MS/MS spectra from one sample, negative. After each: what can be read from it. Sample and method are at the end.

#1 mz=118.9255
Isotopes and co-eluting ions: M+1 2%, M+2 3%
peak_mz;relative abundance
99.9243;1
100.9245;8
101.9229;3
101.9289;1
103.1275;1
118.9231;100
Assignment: Reads as inorganic or metal-containing ion. Estimated probability 0.80. RT 21.9 min. Collision energy 21.5.

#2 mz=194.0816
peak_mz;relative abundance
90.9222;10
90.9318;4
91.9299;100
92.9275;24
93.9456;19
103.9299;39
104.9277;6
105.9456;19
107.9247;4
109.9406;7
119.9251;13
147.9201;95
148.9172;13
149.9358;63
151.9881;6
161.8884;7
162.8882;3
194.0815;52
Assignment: Reads as inorganic or metal-containing ion. Estimated probability 0.80. The spectrum may be mixed. RT 21.9 min. Collision energy 21.5.

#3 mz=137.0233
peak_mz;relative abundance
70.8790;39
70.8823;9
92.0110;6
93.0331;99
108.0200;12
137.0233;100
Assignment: Reads as inorganic or metal-containing ion. A better scan would help confirm this. Estimated probability 0.78. The spectrum may be mixed. RT 21.9 min. Collision energy 21.5.

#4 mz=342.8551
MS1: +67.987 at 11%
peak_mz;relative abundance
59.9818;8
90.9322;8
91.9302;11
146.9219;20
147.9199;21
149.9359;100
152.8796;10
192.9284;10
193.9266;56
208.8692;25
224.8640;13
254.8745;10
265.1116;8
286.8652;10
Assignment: Reads as inorganic or metal-containing ion. Estimated probability 0.80. RT 21.9 min. Collision energy 21.5.

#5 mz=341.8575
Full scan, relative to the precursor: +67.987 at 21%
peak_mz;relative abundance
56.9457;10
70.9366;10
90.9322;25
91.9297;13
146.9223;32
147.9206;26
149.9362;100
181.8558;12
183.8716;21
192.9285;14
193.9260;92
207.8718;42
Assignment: Reads as inorganic or metal-containing ion. Estimated probability 0.80. RT 21.9 min. Collision energy 21.5.

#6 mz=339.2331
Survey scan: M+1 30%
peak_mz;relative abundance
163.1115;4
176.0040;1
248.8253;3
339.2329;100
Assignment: Tentative composition C23H31O2-. RT 21.9 min. Collision energy 21.5.

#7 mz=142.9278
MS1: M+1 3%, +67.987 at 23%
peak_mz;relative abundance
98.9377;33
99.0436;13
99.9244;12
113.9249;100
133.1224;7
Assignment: Reads as inorganic or metal-containing ion. Estimated probability 0.80. RT 21.9 min. Collision energy 21.5.

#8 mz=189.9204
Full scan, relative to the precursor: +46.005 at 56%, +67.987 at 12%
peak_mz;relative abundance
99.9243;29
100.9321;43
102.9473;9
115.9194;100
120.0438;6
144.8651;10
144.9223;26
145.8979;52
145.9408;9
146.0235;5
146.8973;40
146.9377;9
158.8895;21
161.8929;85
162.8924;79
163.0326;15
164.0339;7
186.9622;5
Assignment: Reads as inorganic or metal-containing ion. Estimated probability 0.80. RT 21.9 min. Collision energy 21.5.

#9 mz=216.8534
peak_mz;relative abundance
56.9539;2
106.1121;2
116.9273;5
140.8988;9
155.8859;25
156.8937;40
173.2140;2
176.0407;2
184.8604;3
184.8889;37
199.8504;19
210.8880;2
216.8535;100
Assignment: Reads as inorganic or metal-containing ion. Estimated probability 0.80. The spectrum may be mixed. RT 21.9 min. Collision energy 21.5.

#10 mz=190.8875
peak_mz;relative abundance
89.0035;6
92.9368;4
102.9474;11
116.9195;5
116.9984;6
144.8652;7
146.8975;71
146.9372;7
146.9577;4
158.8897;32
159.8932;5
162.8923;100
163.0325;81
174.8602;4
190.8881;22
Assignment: Reads as inorganic or metal-containing ion. Estimated probability 0.80. The spectrum may be mixed. RT 21.9 min. Collision energy 21.5.

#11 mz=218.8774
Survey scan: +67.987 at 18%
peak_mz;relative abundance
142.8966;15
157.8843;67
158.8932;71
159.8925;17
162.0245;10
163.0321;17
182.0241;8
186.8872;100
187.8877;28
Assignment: Reads as inorganic or metal-containing ion. Estimated probability 0.80. RT 21.9 min. Collision energy 21.5.

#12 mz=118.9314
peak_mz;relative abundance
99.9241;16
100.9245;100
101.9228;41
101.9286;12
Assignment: Reads as inorganic or metal-containing ion. Estimated probability 0.80. The spectrum may be mixed. RT 21.9 min. Collision energy 21.5.

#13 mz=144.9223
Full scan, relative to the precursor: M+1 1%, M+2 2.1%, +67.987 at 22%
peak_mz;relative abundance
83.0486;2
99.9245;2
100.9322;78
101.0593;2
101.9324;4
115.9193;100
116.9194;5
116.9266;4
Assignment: Reads as inorganic or metal-containing ion. Estimated probability 0.80. RT 21.9 min. Collision energy 21.5.

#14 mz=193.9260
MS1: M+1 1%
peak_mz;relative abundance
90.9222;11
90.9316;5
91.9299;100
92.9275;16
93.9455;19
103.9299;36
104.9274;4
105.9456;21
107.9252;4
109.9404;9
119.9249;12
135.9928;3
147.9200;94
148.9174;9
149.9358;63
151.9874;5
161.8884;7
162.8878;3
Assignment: Reads as inorganic or metal-containing ion. Estimated probability 0.80. RT 21.9 min. Collision energy 21.5.

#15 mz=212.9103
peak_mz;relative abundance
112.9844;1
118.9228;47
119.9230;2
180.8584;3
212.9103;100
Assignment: Reads as inorganic or metal-containing ion. Estimated probability 0.80. RT 21.9 min. Collision energy 21.5.

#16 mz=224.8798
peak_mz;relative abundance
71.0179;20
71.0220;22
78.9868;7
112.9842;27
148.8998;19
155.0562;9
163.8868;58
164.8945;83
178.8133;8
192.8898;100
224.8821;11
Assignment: Reads as inorganic or metal-containing ion. Estimated probability 0.80. RT 21.9 min. Collision energy 21.5.

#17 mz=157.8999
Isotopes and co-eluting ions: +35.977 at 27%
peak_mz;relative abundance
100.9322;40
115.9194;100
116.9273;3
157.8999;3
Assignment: Reads as inorganic or metal-containing ion. Estimated probability 0.80. RT 21.9 min. Collision energy 21.5.

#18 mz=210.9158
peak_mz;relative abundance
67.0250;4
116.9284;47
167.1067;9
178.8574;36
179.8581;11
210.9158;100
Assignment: Reads as inorganic or metal-containing ion. Estimated probability 0.80. RT 21.9 min. Collision energy 21.5.

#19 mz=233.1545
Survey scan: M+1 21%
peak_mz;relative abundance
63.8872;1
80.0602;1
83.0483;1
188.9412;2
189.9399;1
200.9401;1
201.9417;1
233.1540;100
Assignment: Reads as inorganic or metal-containing ion. A better scan would help confirm this. Estimated probability 0.78. RT 22.0 min. Collision energy 21.5.

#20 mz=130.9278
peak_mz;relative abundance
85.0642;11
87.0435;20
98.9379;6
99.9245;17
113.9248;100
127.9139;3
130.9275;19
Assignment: Reads as inorganic or metal-containing ion. Estimated probability 0.80. The spectrum may be mixed. RT 22.0 min. Collision energy 21.5.

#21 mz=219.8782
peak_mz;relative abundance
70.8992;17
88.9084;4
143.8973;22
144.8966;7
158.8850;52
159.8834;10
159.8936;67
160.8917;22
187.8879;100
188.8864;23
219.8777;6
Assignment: Reads as inorganic or metal-containing ion. Estimated probability 0.80. RT 22.0 min. Collision energy 21.5.

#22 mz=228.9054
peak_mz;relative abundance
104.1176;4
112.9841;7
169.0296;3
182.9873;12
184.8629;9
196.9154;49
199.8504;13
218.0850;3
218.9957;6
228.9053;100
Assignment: Reads as inorganic or metal-containing ion. Estimated probability 0.80. RT 22.0 min. Collision energy 21.5.

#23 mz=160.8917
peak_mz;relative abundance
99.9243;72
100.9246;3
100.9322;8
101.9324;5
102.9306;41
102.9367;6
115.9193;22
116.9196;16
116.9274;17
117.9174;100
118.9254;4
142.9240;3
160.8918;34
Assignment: Reads as inorganic or metal-containing ion. Estimated probability 0.80. The spectrum may be mixed. RT 22.0 min. Collision energy 21.5.

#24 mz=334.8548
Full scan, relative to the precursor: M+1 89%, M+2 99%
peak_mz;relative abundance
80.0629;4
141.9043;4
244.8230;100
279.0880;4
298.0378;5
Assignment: Reads as inorganic or metal-containing ion. Estimated probability 0.65. RT 22.0 min. Collision energy 21.5.

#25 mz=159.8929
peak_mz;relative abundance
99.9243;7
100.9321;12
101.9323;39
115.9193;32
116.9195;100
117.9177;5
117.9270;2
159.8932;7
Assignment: Reads as inorganic or metal-containing ion. Estimated probability 0.80. The spectrum may be mixed. RT 22.0 min. Collision energy 21.5.

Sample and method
Organism or sample type: Solanum lycopersicum
Instrument: Thermo Q Exactive Plus Orbitrap
Preparation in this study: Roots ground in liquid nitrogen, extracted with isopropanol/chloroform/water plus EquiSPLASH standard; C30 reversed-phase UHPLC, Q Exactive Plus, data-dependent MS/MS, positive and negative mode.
Strain: Moneymaker
Extract: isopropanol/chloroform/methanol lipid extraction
Treatment: control (no waterlogging)
Material: roots
Method: C30 reversed phase, negative mode
Title: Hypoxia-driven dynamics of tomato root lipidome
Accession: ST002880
